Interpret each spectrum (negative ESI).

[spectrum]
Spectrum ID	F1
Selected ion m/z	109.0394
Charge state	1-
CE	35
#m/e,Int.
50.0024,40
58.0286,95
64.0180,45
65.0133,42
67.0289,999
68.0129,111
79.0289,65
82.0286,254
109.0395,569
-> Losses from the precursor: HCN to 82.0286, C2H2O to 67.0289. Low-mass fragments fit 82.0286 C4H4NO-, 79.0289 C4H3N2-, 68.0129 C3H2NO-, 67.0289 C3H3N2-. Elutes at 19.6 min.

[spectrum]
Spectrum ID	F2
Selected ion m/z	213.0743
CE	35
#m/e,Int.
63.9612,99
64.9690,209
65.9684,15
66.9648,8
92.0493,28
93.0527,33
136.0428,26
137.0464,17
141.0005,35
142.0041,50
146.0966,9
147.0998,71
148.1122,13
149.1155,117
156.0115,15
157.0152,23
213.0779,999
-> Low-mass fragments fit 92.0493 C6H6N-. The spectrum may be mixed. Elutes at 19.6 min.

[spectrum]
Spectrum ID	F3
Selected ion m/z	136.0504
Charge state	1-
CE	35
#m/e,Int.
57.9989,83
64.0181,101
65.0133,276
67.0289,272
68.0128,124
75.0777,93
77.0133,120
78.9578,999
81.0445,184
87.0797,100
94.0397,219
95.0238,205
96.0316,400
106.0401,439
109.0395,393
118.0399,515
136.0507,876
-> Losses from the precursor: H2O to 118.0399, HCN to 109.0395, CH2O to 106.0401, C2H2O to 94.0397. Low-mass fragments fit 109.0395 C5H5N2O-, 95.0238 C4H3N2O-, 94.0397 C4H4N3-, 81.0445 C4H5N2-, 68.0128 C3H2NO-, 67.0289 C3H3N2-, 64.0181 C4H2N-. Elutes at 19.9 min.

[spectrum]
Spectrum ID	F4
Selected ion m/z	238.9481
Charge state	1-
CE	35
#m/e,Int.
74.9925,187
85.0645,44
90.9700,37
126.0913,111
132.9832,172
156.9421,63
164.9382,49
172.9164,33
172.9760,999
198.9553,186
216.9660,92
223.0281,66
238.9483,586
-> Likely inorganic or metal-containing ion. Confidence 0.80. Elutes at 19.8 min.

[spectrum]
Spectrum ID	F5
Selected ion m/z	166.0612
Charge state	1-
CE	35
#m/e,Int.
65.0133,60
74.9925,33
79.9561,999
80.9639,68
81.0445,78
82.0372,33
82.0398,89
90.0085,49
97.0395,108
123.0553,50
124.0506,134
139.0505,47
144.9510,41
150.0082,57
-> Losses from the precursor: C2H2O to 124.0506. Low-mass fragments fit 97.0395 C4H5N2O-, 82.0398 C3H4N3-, 81.0445 C4H5N2-. Elutes at 19.8 min.

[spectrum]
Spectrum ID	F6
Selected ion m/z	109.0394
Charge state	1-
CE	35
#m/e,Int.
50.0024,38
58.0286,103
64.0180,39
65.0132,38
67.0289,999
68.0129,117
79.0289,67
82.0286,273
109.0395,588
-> Losses from the precursor: HCN to 82.0286, C2H2O to 67.0289. Low-mass fragments fit 82.0286 C4H4NO-, 79.0289 C4H3N2-, 68.0129 C3H2NO-, 67.0289 C3H3N2-. Elutes at 19.8 min.

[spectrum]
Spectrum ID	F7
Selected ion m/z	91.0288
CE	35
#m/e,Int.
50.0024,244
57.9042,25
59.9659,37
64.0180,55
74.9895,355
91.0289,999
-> Low-mass fragments fit 64.0180 C4H2N-. The spectrum may be mixed. Elutes at 19.7 min.

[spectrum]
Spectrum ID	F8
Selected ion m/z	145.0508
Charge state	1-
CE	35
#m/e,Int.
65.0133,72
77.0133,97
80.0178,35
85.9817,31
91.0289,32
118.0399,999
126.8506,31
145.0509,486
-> C7H5N4-; most likely C7H6N4 as [M-H]-. No structure assigned. Confidence 0.79. Elutes at 19.6 min.
Assigned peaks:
  65.0133 C3HN2- (C4H4N2 lost)
  77.0133 C4HN2- (C3H4N2 lost)
  118.0399 C6H4N3- (HCN lost)
  145.0509 C7H5N4- (precursor)

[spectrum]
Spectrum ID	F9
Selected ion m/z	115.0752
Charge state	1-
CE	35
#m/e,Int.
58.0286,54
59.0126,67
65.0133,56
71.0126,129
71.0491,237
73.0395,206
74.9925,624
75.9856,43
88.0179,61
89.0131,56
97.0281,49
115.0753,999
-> Low-mass fragments fit 73.0395 C2H5N2O-, 71.0126 C3H3O2-, 59.0126 C2H3O2-, 58.0286 C2H4NO-. The spectrum may be mixed. Elutes at 19.7 min.

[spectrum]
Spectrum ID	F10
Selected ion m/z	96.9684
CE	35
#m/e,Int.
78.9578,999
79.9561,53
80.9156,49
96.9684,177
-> Likely inorganic or metal-containing ion. Confidence 0.65. Elutes at 19.8 min.

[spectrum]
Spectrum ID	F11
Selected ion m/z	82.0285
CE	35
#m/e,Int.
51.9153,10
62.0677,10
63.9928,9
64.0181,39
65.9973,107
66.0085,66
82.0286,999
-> Losses from the precursor: H2O to 64.0181. Low-mass fragments fit 64.0181 C4H2N-. Elutes at 19.6 min.

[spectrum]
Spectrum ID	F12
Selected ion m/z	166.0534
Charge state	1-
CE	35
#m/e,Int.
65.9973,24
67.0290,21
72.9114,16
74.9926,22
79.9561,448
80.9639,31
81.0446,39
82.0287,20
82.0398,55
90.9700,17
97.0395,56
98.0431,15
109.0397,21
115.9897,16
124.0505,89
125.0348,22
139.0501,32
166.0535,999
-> Not annotated. Elutes at 19.5 min.

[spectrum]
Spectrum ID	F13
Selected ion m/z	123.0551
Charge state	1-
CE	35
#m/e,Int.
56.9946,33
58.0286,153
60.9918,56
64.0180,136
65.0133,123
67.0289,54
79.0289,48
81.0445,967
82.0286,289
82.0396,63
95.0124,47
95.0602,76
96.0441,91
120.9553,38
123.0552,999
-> Losses from the precursor: C2H2O to 81.0445. Low-mass fragments fit 95.0602 C5H7N2-, 82.0396 C3H4N3-, 82.0286 C4H4NO-, 81.0445 C4H5N2-, 67.0289 C3H3N2-, 64.0180 C4H2N-. Elutes at 19.7 min.

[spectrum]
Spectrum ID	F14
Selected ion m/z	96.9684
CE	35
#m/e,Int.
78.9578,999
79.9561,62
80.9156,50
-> Likely inorganic or metal-containing ion. Confidence 0.65. Elutes at 19.7 min.

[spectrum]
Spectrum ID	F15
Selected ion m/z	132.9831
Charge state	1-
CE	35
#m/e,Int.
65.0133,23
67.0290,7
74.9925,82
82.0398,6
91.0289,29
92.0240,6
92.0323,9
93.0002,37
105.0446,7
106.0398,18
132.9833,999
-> No confident match or formula. Elutes at 19.7 min.

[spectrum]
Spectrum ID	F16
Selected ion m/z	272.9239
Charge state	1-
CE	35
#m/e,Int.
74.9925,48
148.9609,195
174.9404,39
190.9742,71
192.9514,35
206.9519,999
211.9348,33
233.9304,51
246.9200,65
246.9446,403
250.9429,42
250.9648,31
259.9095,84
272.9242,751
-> Likely inorganic or metal-containing ion. Confidence 0.80. Elutes at 19.8 min.

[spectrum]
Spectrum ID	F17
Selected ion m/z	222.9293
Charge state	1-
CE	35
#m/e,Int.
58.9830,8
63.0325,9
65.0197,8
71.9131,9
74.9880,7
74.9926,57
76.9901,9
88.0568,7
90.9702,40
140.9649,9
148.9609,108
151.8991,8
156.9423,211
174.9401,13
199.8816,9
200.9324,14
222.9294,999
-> Likely inorganic or metal-containing ion. Confidence 0.80. Elutes at 19.6 min.

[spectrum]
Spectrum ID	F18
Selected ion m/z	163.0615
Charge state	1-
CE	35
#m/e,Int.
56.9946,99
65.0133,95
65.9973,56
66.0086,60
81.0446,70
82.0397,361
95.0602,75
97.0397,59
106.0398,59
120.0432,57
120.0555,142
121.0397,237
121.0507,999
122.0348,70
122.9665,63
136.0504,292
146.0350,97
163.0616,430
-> Ion formula probably C7H7N4O-. Another ion of the same compound would help confirm this. Confidence 0.61. Elutes at 19.7 min.
Assigned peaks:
  65.0133 C3HN2- (C4H6N2O lost)
  65.9973 C3NO- (C4H7N3 lost)
  81.0446 C4H5N2- (C3H2N2O lost)
  82.0397 C3H4N3- (C4H3NO lost)
  95.0602 C5H7N2- (C2N2O lost)
  97.0397 C4H5N2O- (C3H2N2 lost)
  106.0398 C5H4N3- (C2H3NO lost)
  120.0555 C6H6N3- (HNCO lost)
  121.0397 C6H5N2O- (CH2N2 lost)
  121.0507 C5H5N4- (C2H2O lost)
  122.0348 C5H4N3O- (C2H3N lost)
  136.0504 C6H6N3O- (HCN lost)
  146.0350 C7H4N3O- (NH3 lost)
  163.0616 C7H7N4O- (precursor)

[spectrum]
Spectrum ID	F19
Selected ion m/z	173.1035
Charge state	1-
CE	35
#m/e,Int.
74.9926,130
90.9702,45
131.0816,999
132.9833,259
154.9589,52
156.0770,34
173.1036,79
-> Ion formula probably C6H13N4O2-. This scan alone may not settle the call. Confidence 0.73. Elutes at 19.8 min.
Candidates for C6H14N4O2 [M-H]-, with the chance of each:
  Arginine, NC(N)=NCCCC(N)C(=O)O 0.14
  other 0.86
Assigned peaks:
  131.0816 C5H11N2O2- (CH2N2 lost)
  173.1036 C6H13N4O2- (precursor)

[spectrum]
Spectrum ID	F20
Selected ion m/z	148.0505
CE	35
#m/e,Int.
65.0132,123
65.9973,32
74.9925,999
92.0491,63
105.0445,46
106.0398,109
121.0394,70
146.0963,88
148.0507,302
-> Ion formula probably C7H6N3O-. This spectrum alone may not be enough to confirm it. Some main peaks are unassigned, so the spectrum may be mixed. Elutes at 19.6 min.

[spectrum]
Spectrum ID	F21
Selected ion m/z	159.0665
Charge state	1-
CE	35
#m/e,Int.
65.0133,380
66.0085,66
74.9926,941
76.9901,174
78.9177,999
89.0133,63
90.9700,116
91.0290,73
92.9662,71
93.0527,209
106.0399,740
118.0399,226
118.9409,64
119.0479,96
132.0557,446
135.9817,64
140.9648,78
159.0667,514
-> Ion formula probably C8H7N4-. This spectrum alone may not be enough to confirm it. Elutes at 19.7 min.

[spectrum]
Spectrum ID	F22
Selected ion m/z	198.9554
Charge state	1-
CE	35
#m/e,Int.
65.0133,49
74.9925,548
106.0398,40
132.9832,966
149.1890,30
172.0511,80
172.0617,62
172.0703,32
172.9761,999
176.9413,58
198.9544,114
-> Likely inorganic or metal-containing ion. Confidence 0.80. Elutes at 19.7 min.

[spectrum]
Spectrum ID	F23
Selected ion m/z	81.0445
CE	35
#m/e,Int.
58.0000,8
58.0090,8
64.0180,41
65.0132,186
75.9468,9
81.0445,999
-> Losses from the precursor: NH3 to 64.0180. Low-mass fragments fit 64.0180 C4H2N-. Elutes at 19.8 min.

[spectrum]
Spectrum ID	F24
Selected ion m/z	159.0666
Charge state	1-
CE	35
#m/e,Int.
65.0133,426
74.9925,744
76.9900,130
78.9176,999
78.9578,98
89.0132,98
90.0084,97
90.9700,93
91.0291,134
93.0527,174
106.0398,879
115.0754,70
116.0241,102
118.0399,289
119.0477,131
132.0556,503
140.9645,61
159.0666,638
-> Ion formula probably C8H7N4-. This spectrum alone may not be enough to confirm it. Confidence 0.82. Elutes at 19.9 min.
Assigned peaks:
  65.0133 C3HN2- (C5H6N2 lost)
  90.0084 C4N3- (C4H7N lost)
  91.0291 C5H3N2- (C3H4N2 lost)
  106.0398 C5H4N3- (C3H3N lost)
  118.0399 C6H4N3- (C2H3N lost)
  119.0477 C6H5N3-•
  132.0556 C7H6N3- (HCN lost)
  159.0666 C8H7N4- (precursor)

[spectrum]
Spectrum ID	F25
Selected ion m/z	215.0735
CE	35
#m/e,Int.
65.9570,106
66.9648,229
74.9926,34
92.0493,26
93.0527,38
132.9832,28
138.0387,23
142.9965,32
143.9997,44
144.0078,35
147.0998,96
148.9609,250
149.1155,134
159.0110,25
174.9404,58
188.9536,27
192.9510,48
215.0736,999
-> No confident match or formula. Elutes at 19.6 min.

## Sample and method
Mass spectrometer: Q Exactive
Setting: Puget Sound seawater, 8 m depth, summer
Treatment: 13C7,15N-labelled homarine
Method: HILIC negative mode DDA
Latitude and longitude as deposited: 48.15 N, 123.01 W
Material: marine particulate matter on filter
Dose: 90 nM
Time: 96 hours
Data set: Homarine catabolism: Isotope-tracing metabolomics experiments for cruise RC104
Repository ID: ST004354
